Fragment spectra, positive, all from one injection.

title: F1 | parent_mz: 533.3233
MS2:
93.077  13 / 126.027  100 /
129.108  19 / 131.003  14 /
135.122  20 / 147.122  21 /
148.004  15 / 149.128  18 [C6H17N2O2+] /
150.140  14 / 156.805  13 /
166.124  13 / 170.101  13 /
192.150  20 [C13H20O+•] / 213.127  13 [C15H17O+] /
227.179  21 [C17H23+] / 253.196  16 [C19H25+] /
263.121  14 [C14H19N2OS+] / 265.198  17 [C17H29S+] /
300.126  19 [C14H22NO4S+] / 319.243  23 [C24H31+] /
320.236  15 [C20H32O3+•] / 337.254  28 [C21H37OS+ loss of C5H12N2O6] /
356.267  13 / 462.263  62 /
463.273  14 [C23H43O7S+ loss of C3H6N2] / 480.272  36 /
481.285  16 [C26H43NO5S+•] / 518.227  14
$$$$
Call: C26H49N2O7S+; most likely C26H45NO7S as [M+NH4]+. No structure assigned. A better scan would help confirm this. (p = 0.74). Retention time: 4.4 min.
Possible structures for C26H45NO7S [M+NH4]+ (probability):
0.11 CC(CCC(=O)NCCS(=O)(=O)O)C1CCC2C3(O)CCC4CC(O)CCC4(C)C3CC(O)C12C
0.09 taurohyocholic acid, CC(CCC(=O)NCCS(=O)(=O)O)C1CCC2C3C(O)C(O)C4CC(O)CCC4(C)C3CCC12C
0.03 CC(CCC(=O)NCCS(=O)(=O)O)C1CCC2(O)C3C(O)CC4CC(O)CCC4(C)C3CCC12C
0.77 none of these

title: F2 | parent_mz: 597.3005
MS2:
79.060  8 / 81.078  7 /
93.075  9 / 97.071  8 /
98.991  8 / 104.108  8 /
109.107  16 / 113.103  8 /
121.098  7 / 130.063  10 /
135.121  11 / 149.133  8 [C11H17+] /
155.006  7 / 163.153  9 /
197.220  8 / 232.186  8 /
289.900  9 / 319.265  7 /
320.143  7 / 333.235  8 /
337.273  100 [C21H37O3+] / 338.203  8 /
338.277  31 / 357.103  7 /
357.175  8 / 477.100  10 /
483.001  7 / 502.072  7
$$$$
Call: Tentatively the lipid LPI 18:2 (C27H49O12P, [M+H]+). A better scan would help confirm this. (p = 0.54). Retention time: 6.3 min.

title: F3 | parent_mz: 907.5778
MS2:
194.053  7 / 296.299  8 /
297.298  8 / 313.274  48 [C19H37O3+] /
313.324  9 / 314.274  8 /
314.305  8 [C19H40NO2+] / 332.169  8 /
333.678  9 / 346.249  8 [C18H37NO3P+] /
391.244  8 / 392.239  7 /
395.236  9 / 434.773  13 /
436.281  19 [C21H43NO6P+] / 437.289  12 [C25H41O6+] /
454.290  100 / 454.366  10 /
455.295  22 / 456.295  10 /
475.214  7 / 496.321  7 [C34H42NO2+] /
499.266  15 [C22H44O10P+] / 518.969  7 /
548.272  7 / 594.205  9 /
654.186  8 / 807.446  7
$$$$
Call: Ion formula probably C42H89N2O14P2+. (p = 0.84). Retention time: 6.8 min.

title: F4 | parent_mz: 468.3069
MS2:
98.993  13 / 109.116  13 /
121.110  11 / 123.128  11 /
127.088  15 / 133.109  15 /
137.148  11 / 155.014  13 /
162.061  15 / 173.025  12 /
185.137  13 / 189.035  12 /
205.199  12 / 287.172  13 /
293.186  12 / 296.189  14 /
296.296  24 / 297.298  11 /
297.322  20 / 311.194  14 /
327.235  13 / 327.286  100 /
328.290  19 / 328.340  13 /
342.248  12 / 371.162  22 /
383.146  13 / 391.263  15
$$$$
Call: Ion formula probably C22H47NO7P+. Retention time: 7.1 min.

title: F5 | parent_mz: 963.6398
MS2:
117.095  6 / 216.066  6 [C12H10NO3+] /
233.174  5 [C12H25O4+] / 244.084  5 /
295.160  5 / 306.043  6 [C14H14NO3P2+] /
320.190  6 / 341.303  26 /
342.308  8 / 449.389  5 /
461.243  5 / 464.314  18 /
465.317  12 / 482.273  5 /
482.322  100 / 482.412  6 /
483.330  18 / 484.331  10 [C23H52NO5P2+] /
504.305  14 / 507.248  5 /
527.293  5 / 537.400  6 /
547.349  5 [C28H51O10+] / 646.258  7 /
676.159  6 / 861.193  5 /
884.869  5 / 916.209  5
$$$$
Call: Composition C46H97N2O14P2+; not identified further. A better scan would help confirm this. (p = 0.92). Retention time: 7.4 min.

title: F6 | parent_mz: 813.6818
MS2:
119.106  7 [C6H15O2+] / 138.067  7 /
180.037  7 / 184.077  100 /
185.075  8 / 265.247  7 /
300.129  9 / 305.971  6 /
307.074  7 / 319.227  6 [C20H31O3+] /
349.263  8 / 367.250  7 /
422.195  8 / 422.223  7 /
437.210  7 / 437.318  7 /
529.039  6 / 537.396  23 /
537.435  10 / 538.399  16 /
538.481  7 / 539.394  12 /
549.306  7 / 607.522  7 [C38H72O3P+] /
663.022  7 / 740.296  6 /
753.618  6 [C45H86O6P+ loss of C2H8N2] / 781.361  6
$$$$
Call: C47H94N2O6P+; most likely C47H93N2O6P as [M+H]+. No structure assigned. Likely class: Sphingolipids. (p = 0.75). Retention time: 9.0 min.

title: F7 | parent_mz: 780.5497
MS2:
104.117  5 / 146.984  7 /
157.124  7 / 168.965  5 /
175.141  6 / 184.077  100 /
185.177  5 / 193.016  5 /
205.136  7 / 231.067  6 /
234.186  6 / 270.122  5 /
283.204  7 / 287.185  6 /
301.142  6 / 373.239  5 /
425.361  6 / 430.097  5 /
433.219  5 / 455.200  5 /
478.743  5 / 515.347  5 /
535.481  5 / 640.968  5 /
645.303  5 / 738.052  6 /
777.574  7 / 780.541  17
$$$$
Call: Ion formula probably C42H80NNaO8P+. Another ion of the same compound would help confirm this. Retention time: 9.8 min.

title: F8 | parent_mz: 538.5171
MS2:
107.093  7 / 107.973  8 /
113.065  9 / 135.123  7 /
203.109  9 / 229.132  8 /
252.267  18 [C17H34N+] / 256.262  12 [C16H34NO+] /
264.268  100 [C18H34N+] / 265.179  9 /
265.275  30 / 266.276  11 /
266.987  7 / 267.103  7 /
282.276  26 / 282.824  8 /
283.280  7 / 299.314  8 /
303.132  7 / 307.123  7 /
321.020  7 / 336.976  8 /
344.975  7 / 386.927  8 /
413.290  8 / 472.238  7 /
536.330  8 / 536.606  7
$$$$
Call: Tentatively the lipid Cer 34:1;O2 (C34H67NO3, [M+H]+). (p = 0.57). Retention time: 12.8 min.

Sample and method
Organism or sample type: Mus musculus
Acquired on: maXis
Extract: methanol-water (7:3)
Material: duodenum tissue
Method: C18 reverse phase, ESI positive, maXis impact HD
Genotype: germ free
Title: GF vs. SPF Mouse Duodenum
MassIVE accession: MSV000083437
